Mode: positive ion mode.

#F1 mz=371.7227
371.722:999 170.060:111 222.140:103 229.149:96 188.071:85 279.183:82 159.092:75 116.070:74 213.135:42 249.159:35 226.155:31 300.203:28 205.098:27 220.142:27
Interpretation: Low-mass fragments fit 116.070 C5H10NO2+. Formula: undetermined. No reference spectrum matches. It comes off at 5.5 min.

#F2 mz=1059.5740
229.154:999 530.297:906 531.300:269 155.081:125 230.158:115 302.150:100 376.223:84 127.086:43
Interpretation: Composition C54H79N10O12+; not identified further. It comes off at 5.6 min.

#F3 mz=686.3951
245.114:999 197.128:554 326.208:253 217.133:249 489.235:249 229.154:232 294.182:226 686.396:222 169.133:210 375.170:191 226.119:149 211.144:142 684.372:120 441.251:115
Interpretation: [M+H]+ of C33H51N9O7; a weak lead is CCC(C)C(NC(=O)C1CCCN1C(=O)C(Cc1ccccc1)NC(=O)C1CCCN1C(=O)CNC(=O)C(N)CCCNC(=N)N)C(=O)O or something close to it. This scan alone may not settle the call. Estimated probability 0.54. It comes off at 5.2 min.
Possible structures for C33H51N9O7 [M+H]+ (probability): CCC(C)C(NC(=O)C1CCCN1C(=O)C(Cc1ccccc1)NC(=O)C1CCCN1C(=O)CNC(=O)C(N)CCCNC(=N)N)C(=O)O 0.54; CC(C)CC(NC(=O)C1CCCN1C(=O)C(Cc1ccccc1)NC(=O)C1CCCN1C(=O)CNC(=O)C(N)CCCNC(=N)N)C(=O)O (in silico) 0.03; something else 0.43
Annotated peaks: 169.133 = C9H17N2O+; 197.128 = C10H17N2O2+; 211.144 = C11H19N2O2+; 217.133 = C13H17N2O+; 229.154 = C11H21N2O3+; 489.235 = C24H33N4O7+; 686.396 = C33H52N9O7+ precursor

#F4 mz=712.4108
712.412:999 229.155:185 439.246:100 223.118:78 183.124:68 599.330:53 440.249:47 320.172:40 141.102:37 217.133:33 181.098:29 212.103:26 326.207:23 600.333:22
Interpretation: Ranked ion formulas (unconfirmed): C39H58N3O9+, score 0.14. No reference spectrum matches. It comes off at 5.4 min.

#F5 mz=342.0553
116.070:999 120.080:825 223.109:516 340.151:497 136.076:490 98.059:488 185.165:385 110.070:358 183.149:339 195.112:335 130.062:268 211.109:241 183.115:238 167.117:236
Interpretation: Tentative composition C16H12N3O4S+. This scan alone may not settle the call. It comes off at 5.5 min.

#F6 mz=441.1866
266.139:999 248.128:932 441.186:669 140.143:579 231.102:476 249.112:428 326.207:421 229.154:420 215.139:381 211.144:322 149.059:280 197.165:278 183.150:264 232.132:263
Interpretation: Tentative composition C17H33N2O9S+. The call may need more than this one scan. Estimated probability 0.59. It comes off at 5.3 min.
Annotated peaks: 140.143 = C9H18N+; 149.059 = C9H9O2+; 183.150 = C10H19N2O+; 197.165 = C11H21N2O+; 229.154 = C11H21N2O3+; 232.132 = C14H18NO2+; 441.186 = C17H33N2O9S+ precursor

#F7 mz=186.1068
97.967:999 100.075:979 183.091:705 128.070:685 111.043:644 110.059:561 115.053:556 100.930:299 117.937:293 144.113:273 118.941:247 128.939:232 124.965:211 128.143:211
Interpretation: Formula: undetermined. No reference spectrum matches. It comes off at 5.6 min.

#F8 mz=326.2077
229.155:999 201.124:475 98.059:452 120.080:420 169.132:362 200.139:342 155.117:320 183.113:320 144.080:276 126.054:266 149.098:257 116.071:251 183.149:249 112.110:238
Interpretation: Tentative composition C16H28N3O4+. This scan alone may not settle the call. Estimated probability 0.70. It comes off at 5.1 min.
Annotated peaks: 98.059 = C5H8NO+; 112.110 = C7H14N+; 116.071 = C5H10NO2+; 126.054 = C6H8NO2+; 144.080 = C10H10N+; 155.117 = C8H15N2O+; 169.132 = C9H17N2O+; 183.113 = C9H15N2O2+; 183.149 = C10H19N2O+; 200.139 = C9H18N3O2+; 229.155 = C11H21N2O3+ loss of C5H7NO

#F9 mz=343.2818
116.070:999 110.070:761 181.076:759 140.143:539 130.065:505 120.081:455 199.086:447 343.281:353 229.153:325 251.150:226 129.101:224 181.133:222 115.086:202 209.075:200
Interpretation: Tentative composition C16H35N6O2+. This scan alone may not settle the call. Estimated probability 0.71. It comes off at 5.0 min.
Annotated peaks: 110.070 = C5H8N3+; 115.086 = C5H11N2O+; 116.070 = C5H10NO2+; 129.101 = C6H13N2O+; 130.065 = C9H8N+; 140.143 = C9H18N+; 181.076 = C12H9N2+; 181.133 = C10H17N2O+; 343.281 = C16H35N6O2+ precursor

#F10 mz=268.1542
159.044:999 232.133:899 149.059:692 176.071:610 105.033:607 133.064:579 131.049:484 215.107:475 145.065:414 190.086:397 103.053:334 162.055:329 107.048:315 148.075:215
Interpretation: Ion C14H22NO4+, likely [M+H]+ of C14H21NO4; structure open. Estimated probability 0.97. It comes off at 5.1 min.
Annotated peaks: 103.053 = C8H7+; 105.033 = C7H5O+; 107.048 = C7H7O+; 131.049 = C9H7O+; 133.064 = C9H9O+; 145.065 = C10H9O+; 148.075 = C9H10NO+; 149.059 = C9H9O2+; 190.086 = C11H12NO2+ loss of C3H10O2; 215.107 = C14H15O2+ loss of 2 H2O + NH3; 232.133 = C14H18NO2+ loss of 2 H2O

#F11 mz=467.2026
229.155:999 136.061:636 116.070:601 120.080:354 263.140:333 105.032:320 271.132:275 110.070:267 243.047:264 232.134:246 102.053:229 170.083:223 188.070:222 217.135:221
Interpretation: Ranked ion formulas (unconfirmed): C23H32KN4O4+, score 0.65. The first would be C23H32N4O4 as [M+K]+. Under C23H32KN4O4+: peaks explained: 232.134 C14H18NO2+, 217.135 C13H22K+, 188.070 C11H10NO2+, 136.061 C4H10NO4+, 116.070 C5H10NO2+, 110.070 C5H8N3+, 105.032 C7H5O+. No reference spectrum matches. It comes off at 5.5 min.

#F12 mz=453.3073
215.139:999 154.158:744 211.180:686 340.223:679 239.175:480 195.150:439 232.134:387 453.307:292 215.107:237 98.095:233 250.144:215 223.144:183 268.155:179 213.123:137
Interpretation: Ion C23H41N4O5+, likely [M+H]+ of C23H40N4O5; structure open. Estimated probability 0.74. It comes off at 5.5 min.
Annotated peaks: 98.095 = C6H12N+; 154.158 = C10H20N+; 195.150 = C11H19N2O+; 211.180 = C12H23N2O+; 213.123 = C10H17N2O3+; 215.107 = C14H15O2+; 215.139 = C10H19N2O3+; 223.144 = C12H19N2O2+; 232.134 = C14H18NO2+; 250.144 = C14H20NO3+; 268.155 = C14H22NO4+; 453.307 = C23H41N4O5+ precursor

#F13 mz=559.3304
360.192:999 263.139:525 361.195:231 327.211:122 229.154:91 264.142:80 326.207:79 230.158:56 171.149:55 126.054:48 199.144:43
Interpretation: [M+H]+ of C29H43N5O6; a weak lead is CC(C)C(N)C(=O)NC(C(=O)N1CCCC1C(=O)N1CCCC1C(=O)NC(Cc1ccccc1)C(=O)O)C(C)C or something close to it. What was isolated is the M+1 isotope of that ion. Estimated probability 0.55. It comes off at 5.3 min.

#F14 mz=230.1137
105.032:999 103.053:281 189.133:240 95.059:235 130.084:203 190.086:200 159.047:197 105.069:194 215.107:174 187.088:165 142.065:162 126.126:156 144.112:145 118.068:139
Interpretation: Mass differences fit C3H2O3 to 144.112. Low-mass fragments fit 126.126 C8H16N+. Ranked ion formulas (unconfirmed): C14H16NO2+, score 0.36. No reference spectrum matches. It comes off at 5.1 min.

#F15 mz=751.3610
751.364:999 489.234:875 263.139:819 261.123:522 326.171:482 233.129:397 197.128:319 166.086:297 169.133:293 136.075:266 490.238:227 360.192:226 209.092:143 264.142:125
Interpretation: Likely CC(C)C(NC(=O)C1CCCN1C(=O)C(N)Cc1ccc(O)cc1)C(=O)NC(CCC(=O)O)C(=O)N1CCCC1C(=O)NC(Cc1ccccc1)C(=O)O or a close isomer (C38H50N6O10, [M+H]+). Estimated probability 0.78. It comes off at 5.4 min.
Possible structures for C38H50N6O10 [M+H]+ (probability): CC(C)C(NC(=O)C1CCCN1C(=O)C(N)Cc1ccc(O)cc1)C(=O)NC(CCC(=O)O)C(=O)N1CCCC1C(=O)NC(Cc1ccccc1)C(=O)O 0.78; something else 0.22
Annotated peaks: 136.075 = C8H10NO+; 166.086 = C9H12NO2+; 169.133 = C9H17N2O+; 197.128 = C10H17N2O2+; 209.092 = C10H13N2O3+; 751.364 = C38H51N6O10+ precursor

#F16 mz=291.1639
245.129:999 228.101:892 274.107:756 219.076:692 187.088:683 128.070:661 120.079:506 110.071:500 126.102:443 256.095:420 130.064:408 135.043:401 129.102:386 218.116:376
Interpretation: Formula: undetermined. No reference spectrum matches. It comes off at 5.4 min.

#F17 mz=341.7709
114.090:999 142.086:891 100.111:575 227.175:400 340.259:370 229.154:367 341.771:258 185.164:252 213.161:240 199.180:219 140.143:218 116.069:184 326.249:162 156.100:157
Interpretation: Low-mass fragments fit 140.143 C9H18N+, 116.069 C5H10NO2+, 100.111 C6H14N+. Formula: undetermined. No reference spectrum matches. It comes off at 5.2 min.

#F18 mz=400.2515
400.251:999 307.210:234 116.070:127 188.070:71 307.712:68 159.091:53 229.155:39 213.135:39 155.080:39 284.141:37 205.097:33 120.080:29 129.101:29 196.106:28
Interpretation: Reads as metal adduct ion. Estimated probability 0.58. It comes off at 5.6 min.

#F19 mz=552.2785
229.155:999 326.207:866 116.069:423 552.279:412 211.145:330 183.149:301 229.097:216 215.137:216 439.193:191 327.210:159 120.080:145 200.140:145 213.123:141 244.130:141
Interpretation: Ion C27H39N5NaO6+, likely [M+Na]+ of C27H39N5O6; structure open. Another ion of the same compound would help confirm this. Estimated probability 0.74. It comes off at 5.7 min.
Annotated peaks: 116.069 = C5H10NO2+; 183.149 = C10H19N2O+; 552.279 = C27H39N5NaO6+ precursor

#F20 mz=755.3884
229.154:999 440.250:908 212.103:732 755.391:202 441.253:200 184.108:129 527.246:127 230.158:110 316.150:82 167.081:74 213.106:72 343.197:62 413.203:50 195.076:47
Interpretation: Ion C33H55N8O12+, likely [M+H]+ of C33H54N8O12; structure open. Estimated probability 0.86. It comes off at 5.0 min.
Annotated peaks: 167.081 = C8H11N2O2+; 184.108 = C8H14N3O2+; 195.076 = C9H11N2O3+; 212.103 = C9H14N3O3+; 229.154 = C11H21N2O3+; 755.391 = C33H55N8O12+ precursor

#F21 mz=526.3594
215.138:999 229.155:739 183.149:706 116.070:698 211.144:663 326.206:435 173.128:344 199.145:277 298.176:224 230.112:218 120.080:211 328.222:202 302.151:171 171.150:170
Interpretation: Ion C26H48N5O6+, likely [M+H]+ of C26H47N5O6; structure open. Estimated probability 0.73. It comes off at 5.5 min.
Annotated peaks: 116.070 = C5H10NO2+; 171.150 = C9H19N2O+; 173.128 = C8H17N2O2+; 183.149 = C10H19N2O+; 215.138 = C10H19N2O3+; 230.112 = C9H16N3O4+; 298.176 = C14H24N3O4+; 326.206 = C16H28N3O4+; 328.222 = C16H30N3O4+

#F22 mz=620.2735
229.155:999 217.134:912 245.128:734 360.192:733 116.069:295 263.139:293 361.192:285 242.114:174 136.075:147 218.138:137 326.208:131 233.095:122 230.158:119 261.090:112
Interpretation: Ion C29H42N5O8S+, likely [M+H]+ of C29H41N5O8S; structure open. Likely class: Polypeptides. Estimated probability 0.85. It comes off at 5.6 min.
Possible structures for C29H41N5O8S [M+H]+ (probability): CSCCC(NC(=O)C(N)CCC(=O)O)C(=O)N1CCCC1C(=O)NC(Cc1ccccc1)C(=O)N1CCCC1C(=O)O (in silico) 0.21; something else 0.79
Annotated peaks: 116.069 = C5H10NO2+; 136.075 = C8H10NO+

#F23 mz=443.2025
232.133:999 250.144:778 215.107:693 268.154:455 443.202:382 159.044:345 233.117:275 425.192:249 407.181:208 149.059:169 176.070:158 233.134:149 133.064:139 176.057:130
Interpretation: [M+H]+ of C20H30N2O9, probably Amicoumacin B, CC(C)CC(NC(=O)C(O)C(O)C(N)CC(=O)O)C(O)Cc1cccc(O)c1C(=O)O. Likely class: Carboxylic acids and derivatives. Estimated probability 0.74. It comes off at 5.1 min.
Possible structures for C20H30N2O9 [M+H]+ (probability): Amicoumacin B, CC(C)CC(NC(=O)C(O)C(O)C(N)CC(=O)O)C(O)Cc1cccc(O)c1C(=O)O 0.74; something else 0.26
Annotated peaks: 133.064 = C9H9O+; 149.059 = C9H9O2+; 159.044 = C10H7O2+; 176.070 = C10H10NO2+; 215.107 = C14H15O2+; 232.133 = C14H18NO2+; 233.117 = C14H17O3+; 250.144 = C14H20NO3+; 268.154 = C14H22NO4+; 407.181 = C20H27N2O7+ loss of 2 H2O; 425.192 = C20H29N2O8+ loss of H2O; 443.202 = C20H31N2O9+ precursor

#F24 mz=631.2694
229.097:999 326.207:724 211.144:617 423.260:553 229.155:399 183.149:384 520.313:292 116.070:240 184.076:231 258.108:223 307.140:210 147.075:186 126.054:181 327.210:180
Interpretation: Tentative composition C31H44NaO12+. The call may need more than this one scan. Estimated probability 0.54. It comes off at 5.3 min.
Annotated peaks: 147.075 = C8H12NaO+; 307.140 = C13H23O8+

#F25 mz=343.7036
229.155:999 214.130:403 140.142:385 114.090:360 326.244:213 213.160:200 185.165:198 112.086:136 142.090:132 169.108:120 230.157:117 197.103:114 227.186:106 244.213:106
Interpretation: Low-mass fragments fit 140.142 C9H18N+. Formula: undetermined. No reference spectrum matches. It comes off at 5.2 min.

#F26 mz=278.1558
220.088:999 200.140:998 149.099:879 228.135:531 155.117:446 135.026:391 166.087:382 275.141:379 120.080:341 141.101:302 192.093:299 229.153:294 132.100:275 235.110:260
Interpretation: Mass differences fit C6H10O4 to 132.100. Formula: undetermined. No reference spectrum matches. It comes off at 5.2 min.

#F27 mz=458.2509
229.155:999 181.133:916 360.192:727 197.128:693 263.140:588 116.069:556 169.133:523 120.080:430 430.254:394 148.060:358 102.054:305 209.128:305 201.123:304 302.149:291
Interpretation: Tentative composition C22H32N7O4+. This scan alone may not settle the call. Estimated probability 0.69. It comes off at 5.2 min.
Annotated peaks: 102.054 = C4H8NO2+; 169.133 = C9H17N2O+; 181.133 = C10H17N2O+; 197.128 = C10H17N2O2+; 201.123 = C9H17N2O3+; 209.128 = C11H17N2O2+; 229.155 = C11H21N2O3+; 430.254 = C21H32N7O3+ loss of CO

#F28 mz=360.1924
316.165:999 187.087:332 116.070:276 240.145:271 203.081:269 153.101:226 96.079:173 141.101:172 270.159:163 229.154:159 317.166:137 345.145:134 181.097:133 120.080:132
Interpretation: Low-mass fragments fit 116.070 C5H10NO2+. Ranked ion formulas (unconfirmed): C16H30N3O4S+, score 0.09. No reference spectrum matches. It comes off at 5.4 min.

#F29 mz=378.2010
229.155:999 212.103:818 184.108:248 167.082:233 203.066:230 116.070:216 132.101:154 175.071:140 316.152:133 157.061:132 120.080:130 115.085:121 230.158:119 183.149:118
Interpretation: Likely magnesium adduct ion: MgC18H30N2O5+. Estimated probability 0.60. It comes off at 5.0 min.

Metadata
Organism or sample type: Photorhabdus or Xenorhabdus
Acquired on: impact
Preparation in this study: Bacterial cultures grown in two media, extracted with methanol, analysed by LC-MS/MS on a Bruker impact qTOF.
Extract: methanol
Method: Bruker impact qTOF LC-MS/MS
Material: bacterial culture extract
Title: PhotoXeno Thai screen
Keywords: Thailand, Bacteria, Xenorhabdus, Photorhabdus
